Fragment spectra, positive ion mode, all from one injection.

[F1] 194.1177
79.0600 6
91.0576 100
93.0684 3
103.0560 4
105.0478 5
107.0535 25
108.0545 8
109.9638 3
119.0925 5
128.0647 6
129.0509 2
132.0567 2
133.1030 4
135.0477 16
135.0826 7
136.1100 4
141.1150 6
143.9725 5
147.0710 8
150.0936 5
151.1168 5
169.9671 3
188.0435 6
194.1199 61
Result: Tentative composition C11H16NO2+. Some main peaks are unassigned, so the spectrum may be mixed. It comes off at 2.3 min.

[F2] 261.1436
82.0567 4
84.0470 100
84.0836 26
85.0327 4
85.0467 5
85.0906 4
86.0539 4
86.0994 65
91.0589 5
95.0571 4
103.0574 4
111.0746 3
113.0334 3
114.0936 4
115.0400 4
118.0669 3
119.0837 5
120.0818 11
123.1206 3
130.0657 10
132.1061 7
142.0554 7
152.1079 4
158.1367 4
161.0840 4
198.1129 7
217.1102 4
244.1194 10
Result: Ion C11H21N2O5+, likely [M+H]+ of C11H20N2O5; structure open. Some main peaks are unassigned, so the spectrum may be mixed. It comes off at 2.2 min.

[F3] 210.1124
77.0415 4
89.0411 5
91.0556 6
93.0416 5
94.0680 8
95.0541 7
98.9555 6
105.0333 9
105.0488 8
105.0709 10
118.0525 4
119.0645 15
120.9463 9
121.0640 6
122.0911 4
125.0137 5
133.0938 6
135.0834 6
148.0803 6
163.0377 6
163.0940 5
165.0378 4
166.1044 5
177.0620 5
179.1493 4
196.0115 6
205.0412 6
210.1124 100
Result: Tentative composition C11H16NO3+. It comes off at 2.3 min.

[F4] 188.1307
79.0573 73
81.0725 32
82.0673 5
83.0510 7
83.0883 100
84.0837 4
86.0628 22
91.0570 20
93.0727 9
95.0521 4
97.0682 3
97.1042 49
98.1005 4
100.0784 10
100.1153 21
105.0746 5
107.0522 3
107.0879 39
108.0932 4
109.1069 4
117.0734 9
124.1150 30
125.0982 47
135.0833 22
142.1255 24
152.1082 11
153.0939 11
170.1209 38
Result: Losses from the precursor: H2O to 170.1209, H2O + NH3 to 153.0939, CH2O2 to 142.1255, CH2O2 + H2O to 124.1150. It comes off at 2.3 min.

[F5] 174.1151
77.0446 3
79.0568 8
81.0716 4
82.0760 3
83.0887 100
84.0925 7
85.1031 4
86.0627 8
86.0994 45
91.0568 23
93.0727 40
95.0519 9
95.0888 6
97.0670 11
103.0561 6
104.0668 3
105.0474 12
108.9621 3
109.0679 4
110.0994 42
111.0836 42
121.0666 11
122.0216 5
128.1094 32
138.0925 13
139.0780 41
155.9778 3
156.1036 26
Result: Losses from the precursor: H2O to 156.1036, H2O + NH3 to 139.0780, CH2O2 to 128.1094, CH2O2 + H2O to 110.0994. Fragments with one fitting formula: 156.1036 C8H14NO2+. It comes off at 2.3 min.

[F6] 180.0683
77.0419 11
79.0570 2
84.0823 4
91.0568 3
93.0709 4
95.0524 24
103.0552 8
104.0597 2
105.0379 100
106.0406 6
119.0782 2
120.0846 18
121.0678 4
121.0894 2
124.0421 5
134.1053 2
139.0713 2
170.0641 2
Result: Tentative formulas, best first: C6H14NO3S+ (53% of fragment height). The first would be C6H13NO3S as [M+H]+. Assuming C6H14NO3S+: fragments: 124.0421 C3H10NO2S+, 105.0379 C4H9OS+, 77.0419 C3H9S+. It comes off at 2.3 min.

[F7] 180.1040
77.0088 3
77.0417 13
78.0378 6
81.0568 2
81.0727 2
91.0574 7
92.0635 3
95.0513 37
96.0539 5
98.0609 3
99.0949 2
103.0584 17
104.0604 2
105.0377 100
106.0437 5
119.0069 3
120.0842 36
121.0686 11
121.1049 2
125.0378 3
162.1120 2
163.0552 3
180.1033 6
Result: Tentative composition C10H14NO2+. Some main peaks are unassigned, so the spectrum may be mixed. It comes off at 2.3 min.

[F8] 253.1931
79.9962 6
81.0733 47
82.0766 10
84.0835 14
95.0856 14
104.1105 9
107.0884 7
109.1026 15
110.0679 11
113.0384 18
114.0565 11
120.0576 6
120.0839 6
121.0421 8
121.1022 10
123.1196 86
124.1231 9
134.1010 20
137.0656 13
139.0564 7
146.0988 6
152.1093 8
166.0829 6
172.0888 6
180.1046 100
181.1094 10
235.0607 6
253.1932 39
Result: Fragments with one fitting formula: 121.1022 C9H13+, 114.0565 C5H8NO2+, 109.1026 C8H13+, 95.0856 C7H11+. It comes off at 2.3 min.

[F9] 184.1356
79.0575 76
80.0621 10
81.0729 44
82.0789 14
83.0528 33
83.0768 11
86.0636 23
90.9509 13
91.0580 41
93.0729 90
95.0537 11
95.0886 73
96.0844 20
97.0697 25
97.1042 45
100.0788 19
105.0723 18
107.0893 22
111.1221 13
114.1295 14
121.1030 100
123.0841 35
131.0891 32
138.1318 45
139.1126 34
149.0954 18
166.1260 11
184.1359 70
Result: Losses from the precursor: H2O to 166.1260, C3H9NO2 to 93.0729. It comes off at 2.3 min.

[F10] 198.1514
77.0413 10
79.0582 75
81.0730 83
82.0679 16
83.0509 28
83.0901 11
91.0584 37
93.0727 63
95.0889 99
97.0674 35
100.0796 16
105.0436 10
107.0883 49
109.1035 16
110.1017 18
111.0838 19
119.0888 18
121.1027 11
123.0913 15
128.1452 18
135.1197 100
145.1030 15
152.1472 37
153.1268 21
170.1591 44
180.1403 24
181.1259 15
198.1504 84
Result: Losses from the precursor: NH3 to 181.1259, H2O to 180.1403, CH2O2 to 152.1472, C3H9NO2 to 107.0883. Fragments with one fitting formula: 121.1027 C9H13+. It comes off at 2.4 min.

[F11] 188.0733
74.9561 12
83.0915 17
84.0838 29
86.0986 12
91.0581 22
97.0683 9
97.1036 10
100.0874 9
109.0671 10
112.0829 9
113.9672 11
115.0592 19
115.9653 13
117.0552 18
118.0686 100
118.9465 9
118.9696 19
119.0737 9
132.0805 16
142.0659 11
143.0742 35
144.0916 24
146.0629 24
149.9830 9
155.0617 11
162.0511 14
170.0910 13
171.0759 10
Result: Losses from the precursor: C2H2O to 146.0629. Fragments with one fitting formula: 142.0659 C10H8N+. It comes off at 2.2 min.

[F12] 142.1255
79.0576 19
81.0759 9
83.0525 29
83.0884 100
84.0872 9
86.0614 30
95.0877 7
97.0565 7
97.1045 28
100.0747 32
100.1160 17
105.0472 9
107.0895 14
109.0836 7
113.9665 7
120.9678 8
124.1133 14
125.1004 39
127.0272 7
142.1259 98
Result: Losses from the precursor: H2O + NH3 to 107.0895, C2H2O to 100.1160, CH3NO to 97.1045, C3H9N to 83.0525. Fragments with one fitting formula: 124.1133 C8H14N+, 86.0614 C4H8NO+. It comes off at 2.3 min.

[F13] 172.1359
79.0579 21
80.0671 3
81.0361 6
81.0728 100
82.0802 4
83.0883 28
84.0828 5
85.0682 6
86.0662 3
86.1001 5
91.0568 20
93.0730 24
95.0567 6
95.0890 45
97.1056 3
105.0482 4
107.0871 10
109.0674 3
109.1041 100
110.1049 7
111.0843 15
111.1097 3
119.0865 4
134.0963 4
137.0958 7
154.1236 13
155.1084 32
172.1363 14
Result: Losses from the precursor: NH3 to 155.1084, C3H9NO2 to 81.0728. Fragments with one fitting formula: 155.1084 C9H15O2+. It comes off at 2.4 min.

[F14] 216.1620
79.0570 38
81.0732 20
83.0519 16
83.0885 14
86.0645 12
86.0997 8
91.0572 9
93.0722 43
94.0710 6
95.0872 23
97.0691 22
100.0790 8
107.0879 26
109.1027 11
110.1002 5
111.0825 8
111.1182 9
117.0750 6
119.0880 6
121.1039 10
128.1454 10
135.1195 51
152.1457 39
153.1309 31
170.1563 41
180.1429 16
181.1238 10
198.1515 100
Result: Losses from the precursor: H2O to 198.1515, H2O + NH3 to 181.1238, CH2O2 to 170.1563, CH2O2 + H2O to 152.1457. Fragments with one fitting formula: 111.1182 C8H15+, 109.1027 C8H13+. It comes off at 2.4 min.

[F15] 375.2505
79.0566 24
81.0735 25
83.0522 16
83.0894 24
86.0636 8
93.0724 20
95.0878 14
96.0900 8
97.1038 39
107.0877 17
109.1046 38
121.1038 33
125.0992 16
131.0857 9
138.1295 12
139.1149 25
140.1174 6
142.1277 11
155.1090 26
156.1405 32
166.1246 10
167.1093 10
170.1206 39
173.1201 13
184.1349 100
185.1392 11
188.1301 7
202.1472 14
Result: Fragments with one fitting formula: 138.1295 C9H16N+, 131.0857 C10H11+. It comes off at 2.3 min.

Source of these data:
Organism: Mus musculus
Instrument: maXis
Preparation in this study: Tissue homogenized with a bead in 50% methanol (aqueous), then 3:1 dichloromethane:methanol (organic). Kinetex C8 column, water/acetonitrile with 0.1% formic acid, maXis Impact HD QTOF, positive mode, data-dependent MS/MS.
Material: ear tissue
Project: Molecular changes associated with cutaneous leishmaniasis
